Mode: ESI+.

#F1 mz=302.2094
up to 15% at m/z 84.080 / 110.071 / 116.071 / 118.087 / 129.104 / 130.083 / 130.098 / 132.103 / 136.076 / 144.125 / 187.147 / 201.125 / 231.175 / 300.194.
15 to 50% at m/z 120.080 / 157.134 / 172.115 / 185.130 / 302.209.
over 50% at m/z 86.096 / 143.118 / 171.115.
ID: C14H28N3O4+; most likely C14H27N3O4 as [M+H]+. No structure assigned. Estimated probability 0.90. Observed at 135 s.
Ranked candidates for C14H27N3O4 [M+H]+: Ala-Leu-Val, CC(C)CC(NC(=O)C(C)N)C(=O)NC(C(=O)O)C(C)C (0.16); Ala-Ile-Val, CCC(C)C(NC(=O)C(C)N)C(=O)NC(C(=O)O)C(C)C (0.09); Ala-Val-Leu, CC(C)CC(NC(=O)C(NC(=O)C(C)N)C(C)C)C(=O)O (0.03); other (0.72)
Peaks: 86.096 C5H12N+; 110.071 C5H8N3+; 116.071 C5H10NO2+; 118.087 C5H12NO2+; 129.104 C6H13N2O+; 130.098 C5H12N3O+; 132.103 C6H14NO2+; 136.076 C8H10NO+; 143.118 C7H15N2O+; 157.134 C8H17N2O+; 171.115 C8H15N2O2+; 185.130 C9H17N2O2+; 187.147 C9H19N2O2+; 201.125 C9H17N2O3+; 302.209 C14H28N3O4+ precursor

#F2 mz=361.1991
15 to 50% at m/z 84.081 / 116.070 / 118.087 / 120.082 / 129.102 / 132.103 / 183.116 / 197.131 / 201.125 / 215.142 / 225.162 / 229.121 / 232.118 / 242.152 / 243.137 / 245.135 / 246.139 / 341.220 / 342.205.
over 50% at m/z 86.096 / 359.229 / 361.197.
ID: Losses from the precursor: C6H10O4 to 215.142. Fragments with one fitting formula: 120.082 C8H10N+, 118.087 C5H12NO2+, 116.070 C5H10NO2+, 86.096 C5H12N+, 84.081 C5H10N+. Commonly read as 120.082 (phenylalanine immonium), 86.096 (leucine or isoleucine immonium), 84.081 (lysine or pipecolate immonium), though other structures fit. Observed at 136 s.

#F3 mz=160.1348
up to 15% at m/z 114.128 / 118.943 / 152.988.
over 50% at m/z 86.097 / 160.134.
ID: Tentative composition C8H18NO2+. Estimated probability 0.83. Observed at 137 s.
Peaks: 86.097 C5H12N+ (loss of C3H6O2); 114.128 C7H16N+ (loss of CH2O2); 160.134 C8H18NO2+ precursor

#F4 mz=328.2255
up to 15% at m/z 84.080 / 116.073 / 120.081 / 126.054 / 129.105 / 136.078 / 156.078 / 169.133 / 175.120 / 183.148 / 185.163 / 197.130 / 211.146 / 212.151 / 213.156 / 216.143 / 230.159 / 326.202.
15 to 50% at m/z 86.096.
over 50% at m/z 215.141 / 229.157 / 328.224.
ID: [M+H]+ of C16H29N3O4; a weak lead is Ile-Pro-Val, CCC(C)C(N)C(=O)N1CCCC1C(=O)NC(C(=O)O)C(C)C or something close to it. Estimated probability 0.51. Observed at 139 s.
Ranked candidates for C16H29N3O4 [M+H]+: CCC(C)C(NC(=O)C1CCCN1C(=O)C(N)C(C)C)C(=O)O (0.24); Diprotin B, CC(C)CC(NC(=O)C1CCCN1C(=O)C(N)C(C)C)C(=O)O (0.17); Ile-Pro-Val, CCC(C)C(N)C(=O)N1CCCC1C(=O)NC(C(=O)O)C(C)C (0.07); other (0.52)
Peaks: 84.080 C5H10N+; 86.096 C5H12N+; 116.073 C5H10NO2+; 120.081 C8H10N+; 129.105 C6H13N2O+; 136.078 C8H10NO+; 156.078 C6H10N3O2+; 169.133 C9H17N2O+; 197.130 C10H17N2O2+; 211.146 C11H19N2O2+; 215.141 C10H19N2O3+; 229.157 C11H21N2O3+ (loss of C5H9NO); 328.224 C16H30N3O4+ precursor

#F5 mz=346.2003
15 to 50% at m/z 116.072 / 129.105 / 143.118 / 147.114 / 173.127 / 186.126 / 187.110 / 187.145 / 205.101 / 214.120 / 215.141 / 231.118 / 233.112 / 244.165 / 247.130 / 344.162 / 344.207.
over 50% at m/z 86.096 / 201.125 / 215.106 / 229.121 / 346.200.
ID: C15H28N3O6+; most likely C15H27N3O6 as [M+H]+. No structure assigned. Estimated probability 0.90. Observed at 139 s.
Peaks: 86.096 C5H12N+; 116.072 C5H10NO2+; 129.105 C6H13N2O+; 143.118 C7H15N2O+; 147.114 C6H15N2O2+; 186.126 C8H16N3O2+; 187.110 C8H15N2O3+; 187.145 C9H19N2O2+; 201.125 C9H17N2O3+; 214.120 C9H16N3O3+; 215.106 C9H15N2O4+; 215.141 C10H19N2O3+; 229.121 C10H17N2O4+; 244.165 C11H22N3O3+; 247.130 C10H19N2O5+ (loss of C5H9NO); 346.200 C15H28N3O6+ precursor

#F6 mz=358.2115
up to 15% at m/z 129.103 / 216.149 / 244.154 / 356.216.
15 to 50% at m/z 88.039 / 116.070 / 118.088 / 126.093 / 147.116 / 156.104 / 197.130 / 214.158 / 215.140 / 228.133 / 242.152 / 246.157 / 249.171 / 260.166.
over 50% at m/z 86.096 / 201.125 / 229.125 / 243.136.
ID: Fragments with one fitting formula: 156.104 C8H14NO2+, 118.088 C5H12NO2+, 116.070 C5H10NO2+, 88.039 C3H6NO2+, 86.096 C5H12N+. Commonly read as 86.096 (leucine or isoleucine immonium), though other structures fit. Observed at 139 s.

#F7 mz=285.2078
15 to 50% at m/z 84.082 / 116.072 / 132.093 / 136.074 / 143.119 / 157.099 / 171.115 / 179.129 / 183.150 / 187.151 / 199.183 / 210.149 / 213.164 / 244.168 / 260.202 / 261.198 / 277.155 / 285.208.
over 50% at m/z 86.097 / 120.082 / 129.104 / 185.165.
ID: Fragments with one fitting formula: 120.082 C8H10N+, 86.097 C5H12N+, 84.082 C5H10N+. Commonly read as 120.082 (phenylalanine immonium), 86.097 (leucine or isoleucine immonium), 84.082 (lysine or pipecolate immonium), though other structures fit. Observed at 139 s.

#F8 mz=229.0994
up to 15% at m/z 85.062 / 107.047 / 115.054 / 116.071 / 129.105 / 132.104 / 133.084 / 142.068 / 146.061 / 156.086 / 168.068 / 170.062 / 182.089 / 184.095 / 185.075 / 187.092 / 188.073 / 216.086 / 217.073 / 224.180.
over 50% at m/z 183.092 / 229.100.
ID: Tentatively CC1=NC(C(=O)O)Cc2c1[nH]c1ccccc21 (C13H12N2O2, [M+H]+). This scan alone may not settle the call. Estimated probability 0.56. Observed at 140 s.
Ranked candidates for C13H12N2O2 [M+H]+: CC1=NC(C(=O)O)Cc2c1[nH]c1ccccc21 (0.56); other (0.44)
Peaks: 115.054 C9H7+; 146.061 C9H8NO+ (loss of C4H5NO); 183.092 C12H11N2+ (loss of CH2O2); 188.073 C11H10NO2+ (loss of C2H3N); 229.100 C13H13N2O2+ precursor

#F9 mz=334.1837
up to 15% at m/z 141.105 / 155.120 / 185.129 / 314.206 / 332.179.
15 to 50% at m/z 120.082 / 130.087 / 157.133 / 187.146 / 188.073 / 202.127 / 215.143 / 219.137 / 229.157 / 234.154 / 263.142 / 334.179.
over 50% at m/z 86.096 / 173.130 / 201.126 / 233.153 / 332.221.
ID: Fragments with one fitting formula: 155.120 C8H15N2O+, 120.082 C8H10N+, 86.096 C5H12N+. Commonly read as 120.082 (phenylalanine immonium), 86.096 (leucine or isoleucine immonium), though other structures fit. Observed at 140 s.

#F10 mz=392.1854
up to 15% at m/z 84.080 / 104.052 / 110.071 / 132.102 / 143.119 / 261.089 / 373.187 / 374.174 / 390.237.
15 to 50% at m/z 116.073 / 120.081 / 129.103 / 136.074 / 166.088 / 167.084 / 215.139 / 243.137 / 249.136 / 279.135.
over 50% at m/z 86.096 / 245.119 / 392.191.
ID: Losses from the precursor: H2O to 374.174. Fragments with one fitting formula: 116.073 C5H10NO2+, 86.096 C5H12N+, 84.080 C5H10N+. Commonly read as 86.096 (leucine or isoleucine immonium), 84.080 (lysine or pipecolate immonium), though other structures fit. Ranked ion formulas (unconfirmed): C16H30N3O6S+ (89% of fragment height); C19H26N3O6+ (89% of fragment height). Observed at 141 s.

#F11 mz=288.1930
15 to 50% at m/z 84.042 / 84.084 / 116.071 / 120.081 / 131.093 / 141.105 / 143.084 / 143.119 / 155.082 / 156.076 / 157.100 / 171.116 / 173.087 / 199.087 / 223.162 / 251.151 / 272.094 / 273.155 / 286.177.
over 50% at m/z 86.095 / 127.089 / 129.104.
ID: Fragments with one fitting formula: 141.105 C7H13N2O+, 129.104 C6H13N2O+, 127.089 C6H11N2O+, 116.071 C5H10NO2+. Observed at 141 s.

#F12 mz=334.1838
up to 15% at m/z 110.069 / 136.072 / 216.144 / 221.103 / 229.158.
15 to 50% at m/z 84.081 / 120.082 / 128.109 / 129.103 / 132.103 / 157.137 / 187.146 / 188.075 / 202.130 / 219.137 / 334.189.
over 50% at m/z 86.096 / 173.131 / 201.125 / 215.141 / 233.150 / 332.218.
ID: Tentative composition C15H28NO7+. This spectrum alone may not be enough to confirm it. Observed at 141 s.

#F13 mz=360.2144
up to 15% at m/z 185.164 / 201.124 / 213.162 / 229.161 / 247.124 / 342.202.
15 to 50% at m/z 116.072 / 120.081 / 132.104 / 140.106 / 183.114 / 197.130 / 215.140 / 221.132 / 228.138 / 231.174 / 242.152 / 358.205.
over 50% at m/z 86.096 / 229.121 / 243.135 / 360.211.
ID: Losses from the precursor: H2O to 342.202, C5H7NO3 to 231.174. Fragments with one fitting formula: 116.072 C5H10NO2+, 86.096 C5H12N+. Commonly read as 86.096 (leucine or isoleucine immonium), though other structures fit. Ranked ion formulas (unconfirmed): C16H30N3O6+ (84% of fragment height). Observed at 142 s.

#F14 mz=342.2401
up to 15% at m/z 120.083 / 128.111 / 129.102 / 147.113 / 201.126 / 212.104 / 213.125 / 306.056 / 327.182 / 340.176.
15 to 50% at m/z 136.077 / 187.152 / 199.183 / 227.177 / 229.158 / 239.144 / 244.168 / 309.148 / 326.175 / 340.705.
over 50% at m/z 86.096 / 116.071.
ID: Tentative composition C17H32N3O4+. Estimated probability 0.59. Observed at 142 s.
Ranked candidates for C17H31N3O4 [M+H]+: Leu-Ile-Pro, CCC(C)C(NC(=O)C(N)CC(C)C)C(=O)N1CCCC1C(=O)O (0.19); Ile-Leu-Pro, CCC(C)C(N)C(=O)NC(CC(C)C)C(=O)N1CCCC1C(=O)O (0.14); Leu-Leu-Pro, CC(C)CC(N)C(=O)NC(CC(C)C)C(=O)N1CCCC1C(=O)O (0.11); Ile-Ile-Pro, CCC(C)C(N)C(=O)NC(C(=O)N1CCCC1C(=O)O)C(C)CC (0.10); other (0.46)
Peaks: 86.096 C5H12N+; 116.071 C5H10NO2+; 120.083 C8H10N+; 129.102 C6H13N2O+; 136.077 C8H10NO+; 147.113 C6H15N2O2+; 199.183 C11H23N2O+; 201.126 C9H17N2O3+; 212.104 C9H14N3O3+; 213.125 C10H17N2O3+; 227.177 C12H23N2O2+; 229.158 C11H21N2O3+; 244.168 C11H22N3O3+ (loss of C6H10O)

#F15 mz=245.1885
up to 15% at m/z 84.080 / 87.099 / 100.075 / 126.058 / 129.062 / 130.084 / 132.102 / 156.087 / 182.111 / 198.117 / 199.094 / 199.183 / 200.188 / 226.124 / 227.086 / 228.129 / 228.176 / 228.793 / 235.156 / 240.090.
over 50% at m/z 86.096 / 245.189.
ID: C12H25N2O3+; most likely C12H24N2O3 as [M+H]+. No structure assigned. This scan alone may not settle the call. Estimated probability 0.90. Observed at 142 s.
Ranked candidates for C12H24N2O3 [M+H]+: H-Leu-Ile-OH, CCC(C)C(NC(=O)C(N)CC(C)C)C(=O)O (0.06); Leucylleucine, CC(C)CC(N)C(=O)NC(CC(C)C)C(=O)O (0.05); other (0.89)
Peaks: 86.096 C5H12N+; 132.102 C6H14NO2+; 199.183 C11H23N2O+ (loss of CH2O2); 245.189 C12H25N2O3+ precursor

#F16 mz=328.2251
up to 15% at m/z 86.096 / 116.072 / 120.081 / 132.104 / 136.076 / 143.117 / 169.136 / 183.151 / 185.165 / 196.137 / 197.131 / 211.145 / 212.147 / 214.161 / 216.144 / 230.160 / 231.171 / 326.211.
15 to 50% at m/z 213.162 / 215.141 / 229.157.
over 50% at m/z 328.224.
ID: [M+H]+ of C16H29N3O4; a weak lead is Ile-Pro-Val, CCC(C)C(N)C(=O)N1CCCC1C(=O)NC(C(=O)O)C(C)C or something close to it. Estimated probability 0.51. Observed at 143 s.
Ranked candidates for C16H29N3O4 [M+H]+: Ile-Pro-Val, CCC(C)C(N)C(=O)N1CCCC1C(=O)NC(C(=O)O)C(C)C (0.14); Leu-Pro-Val, CC(C)CC(N)C(=O)N1CCCC1C(=O)NC(C(=O)O)C(C)C (0.06); Leu-Val-Pro, CC(C)CC(N)C(=O)NC(C(=O)N1CCCC1C(=O)O)C(C)C (0.03); other (0.77)
Peaks: 86.096 C5H12N+; 116.072 C5H10NO2+; 132.104 C6H14NO2+; 136.076 C8H10NO+; 169.136 C9H17N2O+; 183.151 C10H19N2O+; 185.165 C10H21N2O+; 197.131 C10H17N2O2+; 211.145 C11H19N2O2+; 213.162 C11H21N2O2+; 214.161 C15H20N+; 215.141 C10H19N2O3+; 229.157 C11H21N2O3+ (loss of C5H9NO); 328.224 C16H30N3O4+ precursor

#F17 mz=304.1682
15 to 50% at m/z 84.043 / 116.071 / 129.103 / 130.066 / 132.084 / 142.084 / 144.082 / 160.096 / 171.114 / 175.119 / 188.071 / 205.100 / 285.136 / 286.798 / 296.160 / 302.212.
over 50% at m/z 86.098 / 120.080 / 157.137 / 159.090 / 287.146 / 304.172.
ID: Fragments with one fitting formula: 144.082 C10H10N+, 130.066 C9H8N+, 116.071 C5H10NO2+, 86.098 C5H12N+. Commonly read as 130.066 (indole methylene), 86.098 (leucine or isoleucine immonium), though other structures fit. Observed at 143 s.

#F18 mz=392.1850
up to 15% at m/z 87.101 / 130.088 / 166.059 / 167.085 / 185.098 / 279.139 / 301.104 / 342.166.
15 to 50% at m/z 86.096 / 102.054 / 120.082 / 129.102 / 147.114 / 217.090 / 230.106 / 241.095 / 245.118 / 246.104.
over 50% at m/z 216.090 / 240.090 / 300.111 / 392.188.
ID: Fragments with one fitting formula: 130.088 C6H12NO2+, 120.082 C8H10N+, 102.054 C4H8NO2+, 86.096 C5H12N+. Commonly read as 120.082 (phenylalanine immonium), 86.096 (leucine or isoleucine immonium), though other structures fit. Ranked ion formulas (unconfirmed): C19H26N3O6+ (90% of fragment height). Observed at 143 s.

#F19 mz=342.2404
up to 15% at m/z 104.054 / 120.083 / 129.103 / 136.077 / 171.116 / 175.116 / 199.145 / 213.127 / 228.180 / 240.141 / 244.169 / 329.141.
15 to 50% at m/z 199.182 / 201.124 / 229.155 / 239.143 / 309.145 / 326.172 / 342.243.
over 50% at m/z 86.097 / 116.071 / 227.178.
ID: Tentative composition C17H32N3O4+. Estimated probability 0.58. Observed at 144 s.
Ranked candidates for C17H31N3O4 [M+H]+: Ile-Ile-Pro, CCC(C)C(N)C(=O)NC(C(=O)N1CCCC1C(=O)O)C(C)CC (0.19); Ile-Leu-Pro, CCC(C)C(N)C(=O)NC(CC(C)C)C(=O)N1CCCC1C(=O)O (0.13); Leu-Leu-Pro, CC(C)CC(N)C(=O)NC(CC(C)C)C(=O)N1CCCC1C(=O)O (0.12); Leu-Ile-Pro, CCC(C)C(NC(=O)C(N)CC(C)C)C(=O)N1CCCC1C(=O)O (0.10); other (0.46)
Peaks: 86.097 C5H12N+; 116.071 C5H10NO2+; 120.083 C8H10N+; 129.103 C6H13N2O+; 136.077 C8H10NO+; 199.145 C10H19N2O2+; 199.182 C11H23N2O+; 201.124 C9H17N2O3+; 213.127 C15H17O+; 227.178 C12H23N2O2+; 229.155 C11H21N2O3+; 342.243 C17H32N3O4+ precursor

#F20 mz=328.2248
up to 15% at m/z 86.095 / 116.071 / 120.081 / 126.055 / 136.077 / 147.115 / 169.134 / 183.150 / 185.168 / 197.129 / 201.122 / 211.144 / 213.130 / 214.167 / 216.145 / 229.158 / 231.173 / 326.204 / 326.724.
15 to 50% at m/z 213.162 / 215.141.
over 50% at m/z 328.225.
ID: [M+H]+ of C16H29N3O4; a weak lead is Ile-Pro-Val, CCC(C)C(N)C(=O)N1CCCC1C(=O)NC(C(=O)O)C(C)C or something close to it. Estimated probability 0.51. Observed at 145 s.
Ranked candidates for C16H29N3O4 [M+H]+: Ile-Pro-Val, CCC(C)C(N)C(=O)N1CCCC1C(=O)NC(C(=O)O)C(C)C (0.14); Leu-Pro-Val, CC(C)CC(N)C(=O)N1CCCC1C(=O)NC(C(=O)O)C(C)C (0.06); Leu-Val-Pro, CC(C)CC(N)C(=O)NC(C(=O)N1CCCC1C(=O)O)C(C)C (0.03); other (0.77)
Peaks: 116.071 C5H10NO2+; 120.081 C8H10N+; 136.077 C8H10NO+; 169.134 C9H17N2O+; 183.150 C10H19N2O+; 197.129 C10H17N2O2+; 211.144 C11H19N2O2+; 213.130 C15H17O+; 213.162 C11H21N2O2+; 215.141 C10H19N2O3+; 229.158 C11H21N2O3+ (loss of C5H9NO); 231.173 C11H23N2O3+ (loss of C5H7NO); 328.225 C16H30N3O4+ precursor

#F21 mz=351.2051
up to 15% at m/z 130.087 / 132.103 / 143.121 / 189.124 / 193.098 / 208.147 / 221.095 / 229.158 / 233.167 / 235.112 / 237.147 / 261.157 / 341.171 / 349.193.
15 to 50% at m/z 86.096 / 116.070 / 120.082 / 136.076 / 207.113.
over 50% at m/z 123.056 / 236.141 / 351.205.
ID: Tentative composition C17H27N4O4+. Estimated probability 0.54. Observed at 146 s.
Peaks: 86.096 C5H12N+; 116.070 C5H10NO2+; 120.082 C8H10N+; 123.056 C6H7N2O+; 130.087 C6H12NO2+; 132.103 C6H14NO2+; 136.076 C8H10NO+; 189.124 C8H17N2O3+; 193.098 C10H13N2O2+; 207.113 C11H15N2O2+; 208.147 C11H18N3O+; 221.095 C11H13N2O3+; 229.158 C11H21N2O3+; 233.167 C14H21N2O+; 236.141 C12H18N3O2+; 261.157 C10H21N4O4+ (loss of C7H6); 351.205 C17H27N4O4+ precursor

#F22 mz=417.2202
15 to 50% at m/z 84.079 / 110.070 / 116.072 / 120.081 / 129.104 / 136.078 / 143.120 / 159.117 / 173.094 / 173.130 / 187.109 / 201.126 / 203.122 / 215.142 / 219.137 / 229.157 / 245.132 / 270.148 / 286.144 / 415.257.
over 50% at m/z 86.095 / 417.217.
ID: Fragments with one fitting formula: 143.120 C7H15N2O+, 116.072 C5H10NO2+. Observed at 148 s.

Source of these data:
Species: Mus musculus
Instrument: maXis
Study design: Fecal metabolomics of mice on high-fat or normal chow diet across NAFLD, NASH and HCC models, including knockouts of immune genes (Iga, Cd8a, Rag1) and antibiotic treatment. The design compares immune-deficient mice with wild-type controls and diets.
Sample: genotype: Cd8a knockout; health: obese, CD8KO; material: feces; antibiotics: none; time: 11 months; extract: ethanol-water (9:1); strain: C57Bl/6; method: reverse phase C18, ESI positive, maXis Impact HD; treatment: high-fat diet
Study: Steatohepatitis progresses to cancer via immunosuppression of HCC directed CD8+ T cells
